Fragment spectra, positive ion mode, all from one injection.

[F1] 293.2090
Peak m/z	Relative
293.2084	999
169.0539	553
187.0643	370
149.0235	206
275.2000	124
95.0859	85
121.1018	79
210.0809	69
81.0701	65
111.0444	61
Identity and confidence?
Low-mass fragments fit 95.0859 C7H11+, 81.0701 C6H9+. No formula scored well. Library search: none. tR 312 s.

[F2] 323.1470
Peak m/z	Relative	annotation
323.1468	999	precursor
265.1051	293	C12H18NaO5+ loss of C3H6O
235.1306	126	C12H20NaO3+ loss of C3H4O3
209.0784	81	C9H14NaO4+
123.0419	76	C5H8NaO2+
237.1092	60	C11H18NaO4+ loss of C4H6O2
177.0885	56	C9H14NaO2+
193.0830	50	C9H14NaO3+
179.0687	34	C8H12NaO3+
219.0997	33	C11H16NaO3+
Best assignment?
Ion C15H24NaO6+, likely [M+Na]+ of C15H24O6; structure open. tR 441 s.

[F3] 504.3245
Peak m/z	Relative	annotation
375.1720	999	C21H28O4P+
431.2345	477	C25H36O4P+ loss of C4H11N
319.1094	401	C17H20O4P+
487.2971	266	C29H44O4P+ loss of NH3
263.0467	193	C13H12O4P+
Best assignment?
Tentatively CC(C)(C)c1cc2c(c(C(C)(C)C)c1)OP(=O)(O)Oc1c(cc(C(C)(C)C)cc1C(C)(C)C)C2 (C29H43O4P, [M+NH4]+). tR 356 s.
Chance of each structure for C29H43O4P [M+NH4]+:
CC(C)(C)c1cc2c(c(C(C)(C)C)c1)OP(=O)(O)Oc1c(cc(C(C)(C)C)cc1C(C)(C)C)C2 (0.63)
not listed (0.37)

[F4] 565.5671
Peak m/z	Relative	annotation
282.2794	999	C18H36NO+
310.3107	970	C20H40NO+
281.2954	328	C18H37N2+
309.3267	305	C20H41N2+
299.3060	232	C18H39N2O+
327.3374	205	C20H43N2O+
565.5670	156	precursor
What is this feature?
[M+H]+ of C36H72N2O2; probably N-[2-(hexadecanoylamino)ethyl]octadecanamide, CCCCCCCCCCCCCCCCCC(=O)NCCNC(=O)CCCCCCCCCCCCCCC or a near isomer. Likely class: Fatty Acyls. tR 421 s.
Chance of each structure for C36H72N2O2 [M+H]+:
N-[2-(hexadecanoylamino)ethyl]octadecanamide, CCCCCCCCCCCCCCCCCC(=O)NCCNC(=O)CCCCCCCCCCCCCCC (0.73)
not listed (0.27)

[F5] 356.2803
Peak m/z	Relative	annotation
288.1631	999
227.1276	548	C12H19O4+
139.0752	364	C8H11O2+
111.0804	348	C7H11O+
121.0648	346	C8H9O+
275.2013	294	C18H27O2+ loss of C2H11NO2
293.2119	273	C18H29O3+ loss of C2H9NO
165.0912	271	C10H13O2+
81.0701	224	C6H9+
89.0598	215
Identity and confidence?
Best ion formula, uncertain: C20H38NO4+. tR 316 s.

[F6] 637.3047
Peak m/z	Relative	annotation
581.2429	999	C29H43O8P2+ loss of C4H8
337.0238	637	C11H15O8P2+
525.1804	601	C25H35O8P2+
637.3067	313	precursor
147.1169	246	C11H15+
469.1158	234	C21H27O8P2+
393.0880	227	C15H23O8P2+
83.0493	155	C5H7O+
239.0468	86	C11H12O4P+
227.0484	55
Annotation?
Best ion formula, uncertain: C33H51O8P2+. Likely class: Organic phosphoric acids and derivatives. tR 337 s.

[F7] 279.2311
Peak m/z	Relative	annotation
81.0701	999	C6H9+
95.0855	867	C7H11+
109.1013	471	C8H13+
279.2321	454	precursor
123.1168	322	C9H15+
223.0754	260
155.0379	244
121.1011	187	C9H13+
107.0855	164	C8H11+
167.0855	164
Annotation?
Likely the lipid FA 18:3 (C18H30O2, [M+H]+). tR 311 s.

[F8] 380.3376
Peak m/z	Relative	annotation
89.0598	999
363.3106	493	C20H43O5+ loss of NH3
133.0859	440
195.1229	433	C8H19O5+
85.1013	176	C6H13+
177.1122	98
151.0967	82	C6H15O4+
107.0701	54	C4H11O3+
257.2486	54
158.9637	40
Which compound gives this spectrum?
[M+NH4]+ of C20H42O5; probably 3,6,9,12-Tetraoxatetracosan-1-ol, CCCCCCCCCCCCOCCOCCOCCOCCO or a near isomer. Likely class: Organooxygen compounds. tR 330 s.
Chance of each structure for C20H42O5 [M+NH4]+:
3,6,9,12-Tetraoxatetracosan-1-ol, CCCCCCCCCCCCOCCOCCOCCOCCO (0.83)
2-[2-[2-[2-(3-methylundecoxy)ethoxy]ethoxy]ethoxy]ethanol, CCCCCCCCC(C)CCOCCOCCOCCOCCO (0.06)
not listed (0.11)

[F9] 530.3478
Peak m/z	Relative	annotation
133.1011	999	C10H13+
149.0961	240	C10H13O+
171.1015	177	C9H15O3+
189.1120	157	C9H17O4+
91.0542	90	C7H7+
153.0909	87	C9H13O2+
85.0649	75	C5H9O+
111.0804	73	C7H11O+
127.0753	59	C7H11O2+
147.0804	37
Best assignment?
Ion C31H48NO6+, likely [M+NH4]+ of C31H44O6; structure open. Likely class: Benzene and substituted derivatives. tR 330 s.

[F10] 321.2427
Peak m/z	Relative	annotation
303.2320	999	C20H31O2+ loss of H2O
275.2368	274	C19H31O+ loss of CH2O2
191.1429	136	C13H19O+
107.0855	122	C8H11+
179.1429	80	C12H19O+
285.2204	69	C20H29O+ loss of 2 H2O
121.1011	69	C9H13+
133.1010	65	C10H13+
321.2411	62	precursor
135.0806	54	C9H11O+
Identity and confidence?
[M+H]+ of C20H32O3; a weak lead is 12,15-Epoxy-13,14-dimethyloctadeca-12,14,16-trienoic acid, CC=Cc1oc(CCCCCCCCCCC(=O)O)c(C)c1C or something close to it. tR 287 s.
Chance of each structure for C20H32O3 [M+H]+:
12,15-Epoxy-13,14-dimethyloctadeca-12,14,16-trienoic acid, CC=Cc1oc(CCCCCCCCCCC(=O)O)c(C)c1C (0.55)
6-Oxocativic acid, CC1=CC(=O)C2C(C)(C)CCCC2(C)C1CCC(C)CC(=O)O (0.06)
not listed (0.39)

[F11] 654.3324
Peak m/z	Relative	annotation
581.2426	999	C29H43O8P2+ loss of C4H11N
637.3052	774	C33H51O8P2+ loss of NH3
525.1801	500	C25H35O8P2+
337.0239	355	C11H15O8P2+
393.0861	207	C15H23O8P2+
469.1179	127	C21H27O8P2+
147.1167	95	C11H15+
83.0495	64	C5H7O+
239.0469	64	C11H12O4P+
Annotation?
Tentatively CC(C)(C)c1ccc(OP2(=O)OCC3(CO2)COP(=O)(Oc2ccc(C(C)(C)C)cc2C(C)(C)C)OC3)c(C(C)(C)C)c1 (C33H50O8P2, [M+NH4]+). Likely class: Organic phosphoric acids and derivatives. tR 338 s.
Chance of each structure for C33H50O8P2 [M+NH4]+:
CC(C)(C)c1ccc(OP2(=O)OCC3(CO2)COP(=O)(Oc2ccc(C(C)(C)C)cc2C(C)(C)C)OC3)c(C(C)(C)C)c1 (0.66)
not listed (0.34)

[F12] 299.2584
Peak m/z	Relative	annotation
97.1012	999	C7H13+
83.0856	996	C6H11+
245.2262	662	C18H29+ loss of 3 H2O
95.0854	614	C7H11+
81.0700	565	C6H9+
263.2372	532	C18H31O+ loss of 2 H2O
111.1168	477	C8H15+
109.1013	407	C8H13+
133.1010	378	C10H13+
147.1167	335	C11H15+
What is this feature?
Ion C18H35O3+, likely [M+H]+ of C18H34O3; structure open. tR 284 s.
Chance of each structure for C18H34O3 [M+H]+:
FA 18:1+1O, CCCCCCCCC1OC1CCCCCCCC(=O)O (0.31)
10-Oxooctadecanoic acid, CCCCCCCCC(=O)CCCCCCCCC(=O)O (0.05)
12-Oxooctadecanoic acid, CCCCCCC(=O)CCCCCCCCCCC(=O)O (0.04)
not listed (0.60)

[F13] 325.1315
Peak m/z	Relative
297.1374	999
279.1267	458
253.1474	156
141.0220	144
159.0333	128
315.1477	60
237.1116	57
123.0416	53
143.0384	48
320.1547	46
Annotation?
Probably not a sample metabolite as such: calcium adduct ion, CaC15H25O5+. tR 302 s.

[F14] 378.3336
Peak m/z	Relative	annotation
378.3350	999	precursor
99.0440	135	C5H7O2+
97.0648	118	C6H9O+
332.2928	58	C20H39NNaO+ loss of C2H6O
111.0802	57	C7H11O+
113.0595	53	C6H9O2+
123.0802	47	C8H11O+
95.0856	40	C7H11+
85.0649	38	C5H9O+
101.0599	36	C5H9O2+
What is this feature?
Ion C22H45NNaO2+, likely [M+Na]+ of C22H45NO2; structure open. Likely class: Fatty Acyls. Another ion of the same compound would help confirm this. tR 338 s.

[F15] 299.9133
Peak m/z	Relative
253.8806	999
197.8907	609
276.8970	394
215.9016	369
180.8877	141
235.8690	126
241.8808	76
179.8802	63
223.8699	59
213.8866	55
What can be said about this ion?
Reads as inorganic or metal-containing ion. tR 474 s.

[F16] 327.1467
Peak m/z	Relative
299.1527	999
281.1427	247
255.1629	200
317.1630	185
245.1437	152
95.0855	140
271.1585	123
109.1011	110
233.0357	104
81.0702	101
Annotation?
Probably not a sample metabolite as such: calcium adduct ion, CaC15H27O5+. tR 311 s.

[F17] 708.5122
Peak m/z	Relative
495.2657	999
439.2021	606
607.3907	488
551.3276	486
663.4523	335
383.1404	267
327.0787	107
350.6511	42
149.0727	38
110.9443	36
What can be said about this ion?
Losses from the precursor: C2H7N to 663.4523. Candidate ion formulas, none certain: C44H71NO4P+ (89% of fragment height). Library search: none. tR 449 s.

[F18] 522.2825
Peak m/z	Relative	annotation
337.2736	999	C21H37O3+
88.0394	540	C3H6NO2+
106.0500	315	C3H8NO3+
81.0699	257	C6H9+
95.0856	249	C7H11+
155.0103	220	C3H8O5P+
263.2371	171	C18H31O+
98.9843	169	H4O4P+
173.0209	121	C3H10O6P+
93.0700	120	C7H9+
What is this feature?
A weak lead: LPS 18:2, C24H44NO9P, [M+H]+. tR 298 s.

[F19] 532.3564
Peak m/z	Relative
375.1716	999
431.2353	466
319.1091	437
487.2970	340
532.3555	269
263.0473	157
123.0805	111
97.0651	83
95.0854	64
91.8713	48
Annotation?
Losses from the precursor: C2H7N to 487.2970. Low-mass fragments fit 97.0651 C6H9O+, 95.0854 C7H11+. Candidate ion formulas, none certain: C31H51NO4P+ (95% of fragment height). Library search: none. tR 359 s.

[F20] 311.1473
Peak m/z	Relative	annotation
311.1466	999	precursor
237.1098	564	C11H18NaO4+ loss of C3H6O2
123.0417	443	C5H8NaO2+
109.1013	441	C8H13+
95.0858	332	C7H11+
181.0836	261	C8H14NaO3+
111.1168	250	C8H15+
151.1484	242	C11H19+
83.0855	221	C6H11+
175.0345	211
Identity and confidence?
Best ion formula, uncertain: C14H24NaO6+. tR 337 s.

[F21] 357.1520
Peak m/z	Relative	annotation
209.0785	999	C9H14NaO4+
123.0415	539	C5H8NaO2+
357.1507	468	precursor
137.0572	466	C6H10NaO2+
197.0782	290	C8H14NaO4+
283.1155	262	C12H20NaO6+ loss of C3H6O2
265.1049	139	C12H18NaO5+ loss of C3H8O3
251.0881	92	C11H16NaO5+
97.0648	87	C6H9O+
95.0857	73	C7H11+
What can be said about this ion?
Best ion formula, uncertain: C15H26NaO8+. tR 357 s.

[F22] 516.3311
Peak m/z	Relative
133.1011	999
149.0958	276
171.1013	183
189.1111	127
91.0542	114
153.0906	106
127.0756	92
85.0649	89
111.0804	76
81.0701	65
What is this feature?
Low-mass fragments fit 133.1011 C10H13+, 127.0756 C7H11O2+, 91.0542 C7H7+, 85.0649 C5H9O+, 81.0701 C6H9+. Candidate ion formulas, none certain: C30H46NO6+ (91% of fragment height). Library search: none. tR 331 s.

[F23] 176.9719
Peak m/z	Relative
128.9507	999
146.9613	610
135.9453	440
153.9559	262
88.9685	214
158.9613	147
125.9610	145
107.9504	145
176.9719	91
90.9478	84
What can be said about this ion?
Reads as inorganic or metal-containing ion. tR 504 s.

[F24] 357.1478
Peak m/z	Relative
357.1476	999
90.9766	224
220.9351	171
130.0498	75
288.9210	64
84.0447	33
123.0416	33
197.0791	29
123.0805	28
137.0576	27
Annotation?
Low-mass fragments fit 130.0498 C5H8NO3+, 123.0805 C8H11O+, 84.0447 C4H6NO+. No formula scored well. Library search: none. tR 305 s.

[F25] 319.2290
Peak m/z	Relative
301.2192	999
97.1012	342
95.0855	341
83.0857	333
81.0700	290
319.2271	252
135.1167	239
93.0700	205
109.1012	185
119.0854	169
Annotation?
Losses from the precursor: H2O to 301.2192. Candidate ion formulas, none certain: C17H35O3S+ (96% of fragment height). The first would be C17H34O3S as [M+H]+. If C17H35O3S+: fragments: 301.2192 C17H33O2S+, 135.1167 C10H15+, 119.0854 C9H11+, 109.1012 C8H13+, 97.1012 C7H13+, 95.0855 C7H11+, 93.0700 C7H9+, 83.0857 C6H11+, 81.0700 C6H9+. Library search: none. tR 292 s.

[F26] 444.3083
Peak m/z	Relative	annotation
199.0731	999	C6H16O5P+
299.1624	763	C12H28O6P+
399.2510	490	C18H40O7P+ loss of C2H7N
101.0962	302	C6H13O+
83.0858	247	C6H11+
143.0104	210	C2H8O5P+
98.9847	60	H4O4P+
334.8864	60
229.7881	60
132.9111	59
What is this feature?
Ion C20H47NO7P+, likely [M+NH4]+ of C20H43O7P; structure open. tR 317 s.
Chance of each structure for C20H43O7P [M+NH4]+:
CCCCCCOCCOP(=O)(OCCOCCCC)OCCOCCCC (in silico) (0.10)
not listed (0.90)

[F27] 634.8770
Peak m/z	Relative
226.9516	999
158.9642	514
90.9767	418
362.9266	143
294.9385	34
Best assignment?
Reads as inorganic or metal-containing ion. tR 464 s.

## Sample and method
Organism: Pseudomonas psychrophila
Mass spectrometer: Q Exactive
Preparation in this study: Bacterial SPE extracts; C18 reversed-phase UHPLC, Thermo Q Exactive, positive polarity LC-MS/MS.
Run details: method: C18 RP, positive, Q Exactive
Data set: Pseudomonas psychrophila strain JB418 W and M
Keywords: bacteria, cheese culture
